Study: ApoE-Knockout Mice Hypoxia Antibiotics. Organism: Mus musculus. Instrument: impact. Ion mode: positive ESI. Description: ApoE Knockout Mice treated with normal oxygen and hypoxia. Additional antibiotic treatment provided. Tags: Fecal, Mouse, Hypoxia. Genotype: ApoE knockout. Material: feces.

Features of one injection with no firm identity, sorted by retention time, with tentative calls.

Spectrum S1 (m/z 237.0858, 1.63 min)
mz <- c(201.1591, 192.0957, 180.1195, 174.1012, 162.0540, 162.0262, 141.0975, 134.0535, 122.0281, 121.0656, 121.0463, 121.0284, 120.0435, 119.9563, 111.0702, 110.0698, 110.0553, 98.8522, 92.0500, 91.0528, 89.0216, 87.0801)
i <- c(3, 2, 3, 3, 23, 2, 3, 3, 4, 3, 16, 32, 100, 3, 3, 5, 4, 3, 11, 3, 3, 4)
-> Likely 2-[(4-acetamidobenzoyl)amino]acetic acid, CC(=O)Nc1ccc(C(=O)NCC(=O)O)cc1 (C11H12N2O4, [M+H]+). (p = 0.73).
Assigned peaks: 92.0500: C6H6N+; 120.0435: C7H6NO+; 121.0284: C7H5O2+; 162.0540: C9H8NO2+ loss of C2H5NO2
Candidates for C11H12N2O4 [M+H]+, with the chance of each: 0.73 2-[(4-acetamidobenzoyl)amino]acetic acid, CC(=O)Nc1ccc(C(=O)NCC(=O)O)cc1; 0.27 other

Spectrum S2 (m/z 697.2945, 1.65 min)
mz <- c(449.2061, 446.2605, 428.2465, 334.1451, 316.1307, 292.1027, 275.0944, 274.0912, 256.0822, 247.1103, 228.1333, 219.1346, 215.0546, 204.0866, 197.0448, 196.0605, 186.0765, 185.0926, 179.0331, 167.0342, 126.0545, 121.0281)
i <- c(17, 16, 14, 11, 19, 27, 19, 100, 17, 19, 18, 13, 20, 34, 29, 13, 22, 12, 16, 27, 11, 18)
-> No confident match or formula.

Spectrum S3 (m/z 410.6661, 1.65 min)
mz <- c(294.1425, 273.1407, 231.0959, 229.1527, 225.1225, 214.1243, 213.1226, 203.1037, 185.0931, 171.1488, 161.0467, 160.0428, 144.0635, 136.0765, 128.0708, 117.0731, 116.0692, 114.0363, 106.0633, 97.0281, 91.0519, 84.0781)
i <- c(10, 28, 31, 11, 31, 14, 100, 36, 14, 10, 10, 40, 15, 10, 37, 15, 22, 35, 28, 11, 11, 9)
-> Low-mass fragments fit 171.1488 C9H19N2O+, 128.0708 C6H10NO2+, 116.0692 C5H10NO2+.

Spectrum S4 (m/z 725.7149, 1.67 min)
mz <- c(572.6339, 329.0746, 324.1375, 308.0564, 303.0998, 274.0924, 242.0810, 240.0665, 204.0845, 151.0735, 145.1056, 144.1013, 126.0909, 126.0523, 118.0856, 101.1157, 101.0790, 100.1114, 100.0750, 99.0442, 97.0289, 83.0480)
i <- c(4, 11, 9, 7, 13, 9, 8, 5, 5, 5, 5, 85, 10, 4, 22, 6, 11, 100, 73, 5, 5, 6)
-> Low-mass fragments fit 118.0856 C5H12NO2+, 100.1114 C6H14N+, 97.0289 C5H5O2+.

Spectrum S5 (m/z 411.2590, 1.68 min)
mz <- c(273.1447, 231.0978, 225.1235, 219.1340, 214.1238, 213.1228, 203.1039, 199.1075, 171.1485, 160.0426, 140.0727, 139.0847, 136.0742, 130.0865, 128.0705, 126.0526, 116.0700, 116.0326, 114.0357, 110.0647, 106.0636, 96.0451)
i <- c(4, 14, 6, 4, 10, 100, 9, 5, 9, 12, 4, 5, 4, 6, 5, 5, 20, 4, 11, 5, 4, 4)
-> [M+H]+ of C20H34N4O5; a weak lead is CC(C)C(N)C(=O)NC(C(=O)N1CCCC1C(=O)N1CCCC1C(=O)O)C(C)C or something close to it. Class: Polypeptides. (p = 0.69).
Assigned peaks: 116.0700: C5H10NO2+; 128.0705: C6H10NO2+; 130.0865: C6H12NO2+; 136.0742: C8H10NO+; 171.1485: C9H19N2O+; 199.1075: C9H15N2O3+; 213.1228: C10H17N2O3+; 219.1340: C9H19N2O4+; 225.1235: C11H17N2O3+; 231.0978: C9H15N2O5+
Candidates for C20H34N4O5 [M+H]+, with the chance of each: 0.69 CC(C)C(N)C(=O)NC(C(=O)N1CCCC1C(=O)N1CCCC1C(=O)O)C(C)C; 0.31 other

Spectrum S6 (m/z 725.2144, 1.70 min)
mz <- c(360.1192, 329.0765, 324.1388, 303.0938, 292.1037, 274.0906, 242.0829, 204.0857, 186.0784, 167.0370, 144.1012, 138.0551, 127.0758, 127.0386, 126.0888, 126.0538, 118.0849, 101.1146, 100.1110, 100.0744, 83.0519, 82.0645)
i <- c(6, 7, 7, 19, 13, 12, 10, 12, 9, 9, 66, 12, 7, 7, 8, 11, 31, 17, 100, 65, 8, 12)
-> Low-mass fragments fit 138.0551 C7H8NO2+, 127.0758 C7H11O2+, 127.0386 C6H7O3+, 118.0849 C5H12NO2+, 100.1110 C6H14N+, 82.0645 C5H8N+.

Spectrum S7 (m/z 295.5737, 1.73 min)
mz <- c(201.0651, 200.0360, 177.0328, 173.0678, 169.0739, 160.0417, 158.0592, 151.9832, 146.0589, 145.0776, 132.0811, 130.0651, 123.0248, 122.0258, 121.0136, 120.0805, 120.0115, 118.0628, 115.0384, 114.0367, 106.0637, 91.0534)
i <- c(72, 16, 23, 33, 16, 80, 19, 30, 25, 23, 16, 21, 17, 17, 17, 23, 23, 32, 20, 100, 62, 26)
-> Low-mass fragments fit 91.0534 C7H7+. Commonly read as 91.0534 (benzyl or tropylium), though other structures fit.

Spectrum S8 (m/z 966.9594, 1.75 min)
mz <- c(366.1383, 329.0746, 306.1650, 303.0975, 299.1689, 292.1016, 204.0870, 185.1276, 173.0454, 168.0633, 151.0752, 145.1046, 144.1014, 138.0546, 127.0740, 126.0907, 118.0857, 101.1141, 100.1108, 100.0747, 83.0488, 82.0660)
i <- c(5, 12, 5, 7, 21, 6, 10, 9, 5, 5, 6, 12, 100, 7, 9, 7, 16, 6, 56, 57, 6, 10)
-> Low-mass fragments fit 138.0546 C7H8NO2+, 118.0857 C5H12NO2+, 100.1108 C6H14N+.

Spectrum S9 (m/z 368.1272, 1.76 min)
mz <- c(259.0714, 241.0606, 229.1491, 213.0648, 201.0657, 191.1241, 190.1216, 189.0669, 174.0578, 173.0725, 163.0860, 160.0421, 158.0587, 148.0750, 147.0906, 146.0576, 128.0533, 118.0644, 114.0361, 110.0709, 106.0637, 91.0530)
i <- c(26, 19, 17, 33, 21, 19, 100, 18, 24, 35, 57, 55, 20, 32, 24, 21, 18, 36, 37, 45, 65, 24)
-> C16H22N3O5S+; most likely C16H21N3O5S as [M+H]+. No structure assigned. (p = 0.73).
Assigned peaks: 91.0530: C7H7+; 106.0637: C7H8N+; 110.0709: C5H8N3+; 114.0361: C5H8NS+; 118.0644: C8H8N+; 147.0906: C9H11N2+; 148.0750: C9H10NO+; 158.0587: C10H8NO+; 160.0421: C6H10NO2S+; 163.0860: C9H11N2O+; 173.0725: C7H13N2OS+; 174.0578: C7H12NO2S+; 190.1216: C12H16NO+; 201.0657: C11H9N2O2+; 213.0648: C12H9N2O2+; 241.0606: C13H9N2O3+; 259.0714: C13H11N2O4+
Candidates for C16H21N3O5S [M+H]+, with the chance of each: 0.45 CC1(C)SC(C(NC(=O)C(N)c2ccccc2)C(=O)O)NC1C(=O)O; 0.55 other

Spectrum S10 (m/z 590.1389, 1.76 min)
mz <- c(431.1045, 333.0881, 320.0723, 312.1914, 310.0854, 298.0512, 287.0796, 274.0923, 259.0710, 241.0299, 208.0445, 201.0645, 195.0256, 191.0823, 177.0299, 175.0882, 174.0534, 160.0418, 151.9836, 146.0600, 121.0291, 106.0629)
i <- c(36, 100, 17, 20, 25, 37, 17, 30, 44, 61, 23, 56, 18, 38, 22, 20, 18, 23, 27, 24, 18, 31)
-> C22H32N5O8S3+; most likely C22H31N5O8S3 as [M+H]+. No structure assigned. (p = 0.78).
Assigned peaks: 146.0600: C9H8NO+; 151.9836: C3H6NO2S2+; 160.0418: C6H10NO2S+; 174.0534: C10H8NO2+; 312.1914: C15H26N3O4+
Candidates for C22H31N5O8S3 [M+H]+, with the chance of each: 0.21 CC1(C)SC(C(NC(=O)C(N)c2ccccc2)C(=O)NC(CSSCC(N)C(=O)O)C(=O)O)NC1C(=O)O (in silico); 0.79 other

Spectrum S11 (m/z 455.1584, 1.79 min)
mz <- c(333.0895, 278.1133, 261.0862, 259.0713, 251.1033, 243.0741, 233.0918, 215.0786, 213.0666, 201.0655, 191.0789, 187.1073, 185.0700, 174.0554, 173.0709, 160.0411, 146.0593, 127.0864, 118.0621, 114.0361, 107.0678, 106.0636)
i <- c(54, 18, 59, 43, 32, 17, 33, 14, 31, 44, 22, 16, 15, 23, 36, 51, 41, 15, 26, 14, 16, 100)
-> C19H27N4O7S+; most likely C19H26N4O7S as [M+H]+. No structure assigned. (p = 0.81).
Assigned peaks: 114.0361: C5H8NS+; 127.0864: C6H11N2O+; 146.0593: C9H8NO+; 160.0411: C6H10NO2S+; 173.0709: C10H9N2O+; 187.1073: C8H15N2O3+; 215.0786: C4H15N4O4S+; 233.0918: C12H13N2O3+; 251.1033: C9H19N2O4S+; 259.0713: C13H11N2O4+; 278.1133: C13H16N3O4+; 333.0895: C16H17N2O4S+
Candidates for C19H26N4O7S [M+H]+, with the chance of each: 0.15 CC1(C)SC(C(NC(=O)C(N)c2ccccc2)C(=O)NC(CO)C(=O)O)NC1C(=O)O (in silico); 0.85 other

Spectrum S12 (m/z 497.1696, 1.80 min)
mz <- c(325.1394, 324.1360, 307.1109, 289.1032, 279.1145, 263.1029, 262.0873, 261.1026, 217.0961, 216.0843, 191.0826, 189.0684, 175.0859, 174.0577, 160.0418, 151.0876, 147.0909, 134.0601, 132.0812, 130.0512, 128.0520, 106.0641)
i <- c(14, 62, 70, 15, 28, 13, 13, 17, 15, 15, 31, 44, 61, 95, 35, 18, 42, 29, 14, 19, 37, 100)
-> Reads as calcium adduct ion (CaC17H35N3O9S+). (p = 0.57)

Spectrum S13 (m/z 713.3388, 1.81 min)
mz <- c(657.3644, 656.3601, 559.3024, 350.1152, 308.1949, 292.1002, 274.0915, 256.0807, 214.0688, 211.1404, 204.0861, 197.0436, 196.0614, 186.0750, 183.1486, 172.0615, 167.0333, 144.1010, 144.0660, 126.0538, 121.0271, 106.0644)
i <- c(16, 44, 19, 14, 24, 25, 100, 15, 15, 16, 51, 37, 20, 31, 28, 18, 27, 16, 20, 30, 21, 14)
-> Low-mass fragments fit 106.0644 C7H8N+.

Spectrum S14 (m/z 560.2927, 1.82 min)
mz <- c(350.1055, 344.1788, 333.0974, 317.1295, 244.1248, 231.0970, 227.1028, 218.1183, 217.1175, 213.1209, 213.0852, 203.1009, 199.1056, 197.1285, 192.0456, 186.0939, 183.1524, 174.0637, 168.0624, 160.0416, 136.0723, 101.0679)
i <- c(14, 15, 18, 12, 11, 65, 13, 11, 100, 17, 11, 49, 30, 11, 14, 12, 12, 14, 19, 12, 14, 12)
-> C24H42N5O10+; most likely C24H41N5O10 as [M+H]+. No structure assigned. A better scan would help confirm this. (p = 0.92).
Assigned peaks: 197.1285: C10H17N2O2+; 203.1009: C8H15N2O4+; 213.0852: C9H13N2O4+; 213.1209: C8H15N5O2+•; 217.1175: C9H17N2O4+; 227.1028: C10H15N2O4+; 231.0970: C9H15N2O5+; 244.1248: C5H18N5O6+; 317.1295: C8H21N4O9+; 344.1788: C15H26N3O6+; 350.1055: C13H20NO10+
Candidates for C24H41N5O10 [M+H]+, with the chance of each: 0.11 CCC(C)C(NC(=O)C(CCC(=O)O)NC(=O)C(N)C(C)O)C(=O)N1CCCC1C(=O)NC(C(=O)O)C(C)O (in silico); 0.07 CC(C)CC(NC(=O)C(CCC(=O)O)NC(=O)C(N)C(C)O)C(=O)N1CCCC1C(=O)NC(C(=O)O)C(C)O (in silico); 0.82 other

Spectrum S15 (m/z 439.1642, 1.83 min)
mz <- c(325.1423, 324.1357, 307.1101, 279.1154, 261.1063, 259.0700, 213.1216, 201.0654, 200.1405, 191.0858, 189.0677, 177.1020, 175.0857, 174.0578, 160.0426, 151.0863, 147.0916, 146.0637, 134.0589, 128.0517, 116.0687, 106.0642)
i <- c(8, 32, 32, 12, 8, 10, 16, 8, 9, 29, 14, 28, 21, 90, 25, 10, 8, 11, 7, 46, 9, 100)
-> C19H27N4O6S+; most likely C19H26N4O6S as [M+H]+. No structure assigned. A better scan would help confirm this. (p = 0.84).
Assigned peaks: 106.0642: C7H8N+; 128.0517: C6H10NS+; 134.0589: C8H8NO+; 146.0637: C6H12NOS+; 147.0916: C9H11N2+; 151.0863: C8H11N2O+; 160.0426: C6H10NO2S+; 174.0578: C7H12NO2S+; 175.0857: C10H11N2O+; 177.1020: C10H13N2O+; 189.0677: C7H13N2O2S+; 191.0858: C15H11+; 213.1216: C10H17N2O3+; 261.1063: C10H17N2O6+; 279.1154: C14H19N2O2S+; 307.1101: C15H19N2O3S+; 324.1357: C15H22N3O3S+

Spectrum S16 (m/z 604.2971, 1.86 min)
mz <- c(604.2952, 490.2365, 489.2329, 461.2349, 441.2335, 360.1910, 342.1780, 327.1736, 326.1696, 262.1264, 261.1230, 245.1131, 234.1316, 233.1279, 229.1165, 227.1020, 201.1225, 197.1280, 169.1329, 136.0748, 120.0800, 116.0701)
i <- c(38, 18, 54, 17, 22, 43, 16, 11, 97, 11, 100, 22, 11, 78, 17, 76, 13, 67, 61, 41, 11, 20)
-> [M+H]+ of C29H41N5O9; probably beta-casochemotide-1, CC(C)C(NC(=O)C1CCCN1C(=O)C(N)Cc1ccc(O)cc1)C(=O)NC(CCC(=O)O)C(=O)N1CCCC1C(=O)O or a near isomer. (p = 0.74).
Assigned peaks: 116.0701: C5H10NO2+; 120.0800: C8H10N+; 136.0748: C8H10NO+; 169.1329: C9H17N2O+; 197.1280: C10H17N2O2+; 201.1225: C9H17N2O3+; 227.1020: C10H15N2O4+; 229.1165: C10H17N2O4+; 233.1279: C13H17N2O2+; 245.1131: C10H17N2O5+; 261.1230: C14H17N2O3+; 326.1696: C15H24N3O5+; 342.1780: C19H24N3O3+; 360.1910: C19H26N3O4+; 489.2329: C24H33N4O7+; 604.2952: precursor
Candidates for C29H41N5O9 [M+H]+, with the chance of each: 0.74 beta-casochemotide-1, CC(C)C(NC(=O)C1CCCN1C(=O)C(N)Cc1ccc(O)cc1)C(=O)NC(CCC(=O)O)C(=O)N1CCCC1C(=O)O; 0.26 other

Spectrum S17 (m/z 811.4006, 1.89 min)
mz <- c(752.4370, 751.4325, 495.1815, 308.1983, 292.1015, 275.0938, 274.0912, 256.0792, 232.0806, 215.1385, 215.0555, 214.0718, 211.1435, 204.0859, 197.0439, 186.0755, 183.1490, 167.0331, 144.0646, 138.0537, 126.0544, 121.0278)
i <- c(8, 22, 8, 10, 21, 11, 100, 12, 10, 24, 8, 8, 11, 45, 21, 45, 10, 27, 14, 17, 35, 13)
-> Low-mass fragments fit 144.0646 C6H10NO3+.

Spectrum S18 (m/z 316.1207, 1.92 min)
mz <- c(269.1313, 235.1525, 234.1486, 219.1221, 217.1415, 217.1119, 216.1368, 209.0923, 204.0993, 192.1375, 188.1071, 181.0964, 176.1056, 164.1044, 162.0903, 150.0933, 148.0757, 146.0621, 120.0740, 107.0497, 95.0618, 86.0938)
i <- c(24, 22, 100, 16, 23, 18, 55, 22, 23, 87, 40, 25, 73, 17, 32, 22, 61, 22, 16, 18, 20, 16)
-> Ranked ion formulas (unconfirmed): C14H22NO5S+, score 0.21.

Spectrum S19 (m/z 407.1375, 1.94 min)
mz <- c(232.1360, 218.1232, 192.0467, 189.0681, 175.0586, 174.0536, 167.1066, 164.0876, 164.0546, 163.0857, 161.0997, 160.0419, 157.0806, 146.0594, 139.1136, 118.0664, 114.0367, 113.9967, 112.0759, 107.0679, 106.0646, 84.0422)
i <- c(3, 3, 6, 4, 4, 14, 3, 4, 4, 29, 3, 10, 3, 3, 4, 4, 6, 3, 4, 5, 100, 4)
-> [M+H]+ of C18H22N4O5S; a weak lead is CNC(=O)NC(C(=O)NC1C(=O)N2C1SC(C)(C)C2C(=O)O)c1ccccc1 or something close to it. Class: Peptidomimetics. (p = 0.52).
Assigned peaks: 106.0646: C7H8N+; 114.0367: C5H8NS+; 160.0419: C6H10NO2S+; 163.0857: C9H11N2O+; 174.0536: C10H8NO2+; 192.0467: C10H10NOS+
Candidates for C18H22N4O5S [M+H]+, with the chance of each: 0.30 CC1(C)SC2C(NC(=O)C(NC(=O)CN)c3ccccc3)C(=O)N2C1C(=O)O; 0.11 CNC(=O)NC(C(=O)NC1C(=O)N2C1SC(C)(C)C2C(=O)O)c1ccccc1; 0.59 other

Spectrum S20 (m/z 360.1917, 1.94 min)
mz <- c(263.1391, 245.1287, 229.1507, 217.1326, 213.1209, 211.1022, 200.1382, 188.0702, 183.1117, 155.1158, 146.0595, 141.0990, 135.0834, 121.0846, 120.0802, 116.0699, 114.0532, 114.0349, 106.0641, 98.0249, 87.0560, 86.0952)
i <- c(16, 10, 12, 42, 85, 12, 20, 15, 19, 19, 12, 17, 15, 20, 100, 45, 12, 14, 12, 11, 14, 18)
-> C19H26N3O4+; most likely C19H25N3O4 as [M+H]+. No structure assigned. (p = 0.80).
Assigned peaks: 86.0952: C5H12N+; 106.0641: C7H8N+; 116.0699: C5H10NO2+; 120.0802: C8H10N+; 146.0595: C9H8NO+; 183.1117: C9H15N2O2+; 188.0702: C11H10NO2+; 200.1382: C9H18N3O2+; 217.1326: C13H17N2O+; 245.1287: C14H17N2O2+; 263.1391: C14H19N2O3+ loss of C5H7NO
Candidates for C19H25N3O4 [M+H]+, with the chance of each: 0.23 Phe-Pro-Pro, NC(Cc1ccccc1)C(=O)N1CCCC1C(=O)N1CCCC1C(=O)O; 0.21 Pro-Phe-Pro, O=C(NC(Cc1ccccc1)C(=O)N1CCCC1C(=O)O)C1CCCN1; 0.56 other

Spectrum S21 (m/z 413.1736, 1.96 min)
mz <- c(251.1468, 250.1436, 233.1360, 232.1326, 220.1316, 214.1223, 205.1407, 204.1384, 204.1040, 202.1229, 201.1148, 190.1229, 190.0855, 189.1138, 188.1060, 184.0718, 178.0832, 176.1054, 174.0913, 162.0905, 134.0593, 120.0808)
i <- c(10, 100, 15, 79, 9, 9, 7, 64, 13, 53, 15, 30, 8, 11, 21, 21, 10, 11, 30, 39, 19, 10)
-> Best ion formula, uncertain: C19H29N2O6S+. A better scan would help confirm this. (p = 0.76).
Assigned peaks: 120.0808: C8H10N+; 134.0593: C8H8NO+; 162.0905: C10H12NO+; 174.0913: C11H12NO+; 176.1054: C11H14NO+; 184.0718: C9H12O4+•; 188.1060: C12H14NO+; 189.1138: C12H15NO+•; 190.0855: C11H12NO2+; 190.1229: C12H16NO+; 201.1148: C13H15NO+•; 202.1229: C13H16NO+; 204.1040: C9H18NO2S+; 204.1384: C13H18NO+; 214.1223: C14H16NO+; 220.1316: C13H18NO2+; 232.1326: C14H18NO2+; 250.1436: C14H20NO3+

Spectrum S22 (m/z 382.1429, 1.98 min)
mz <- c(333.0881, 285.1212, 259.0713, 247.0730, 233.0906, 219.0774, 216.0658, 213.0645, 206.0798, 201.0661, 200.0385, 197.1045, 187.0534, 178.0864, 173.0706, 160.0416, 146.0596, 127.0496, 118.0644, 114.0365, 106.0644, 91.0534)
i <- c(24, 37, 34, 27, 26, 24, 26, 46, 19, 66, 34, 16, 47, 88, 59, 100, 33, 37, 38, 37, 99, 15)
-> C17H24N3O5S+; most likely C17H23N3O5S as [M+H]+. No structure assigned. A better scan would help confirm this. (p = 0.80).
Assigned peaks: 91.0534: C7H7+; 106.0644: C7H8N+; 114.0365: C5H8NS+; 118.0644: C8H8N+; 127.0496: C5H7N2O2+; 146.0596: C9H8NO+; 160.0416: C6H10NO2S+; 173.0706: C10H9N2O+; 178.0864: C10H12NO2+; 197.1045: C10H15NO3+•; 200.0385: C11H8N2S+•; 201.0661: C11H9N2O2+; 206.0798: C11H12NO3+; 213.0645: C12H9N2O2+; 216.0658: C12H10NO3+; 219.0774: C8H15N2O3S+; 233.0906: C12H13N2O3+; 247.0730: C9H15N2O4S+; 259.0713: C13H11N2O4+; 285.1212: C16H17N2O3+ loss of CH7NO2S; 333.0881: C16H17N2O4S+ loss of CH7NO
